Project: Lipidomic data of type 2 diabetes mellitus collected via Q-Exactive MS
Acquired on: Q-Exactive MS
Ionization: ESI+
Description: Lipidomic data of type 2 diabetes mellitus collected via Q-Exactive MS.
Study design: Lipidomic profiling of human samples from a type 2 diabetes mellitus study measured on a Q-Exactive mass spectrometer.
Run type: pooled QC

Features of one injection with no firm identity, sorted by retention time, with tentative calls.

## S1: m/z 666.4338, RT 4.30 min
666.433 16 C33H65NO10P+ (precursor)
184.073 100 C5H15NO4P+
125.000 8 C2H6O4P+
86.097 16 C5H12N+
60.082 3
Call: Tentatively the lipid PC 25:1;O2 (C33H64NO10P, [M+H]+). Confidence 0.70.

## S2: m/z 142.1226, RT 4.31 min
142.123 63 C8H16NO+ (precursor)
100.112 7 C6H14N+ (C2H2O lost)
96.081 3
84.081 100 C5H10N+ (C3H6O lost)
83.086 7 C6H11+ (C2H5NO lost)
72.045 8 C3H6NO+ (C5H10 lost)
71.061 9
70.066 6 C4H8N+ (C4H8O lost)
60.045 6 C2H6NO+ (C6H10 lost)
58.066 33 C3H8N+ (C5H8O lost)
Call: C8H16NO+; most likely C8H15NO as [M+H]+. No structure assigned. Confidence 0.71.

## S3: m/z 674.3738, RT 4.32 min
481.347 13
480.344 100
267.122 7
240.099 10
184.073 30 C7H10N3O3+
181.026 14 C7H5N2O4+
125.000 26
104.107 73 C5H14NO+
86.097 35 C5H12N+
60.082 7 C3H10N+
Call: Tentative composition C29H52N7O11+. The call may need more than this one scan. Confidence 0.54.
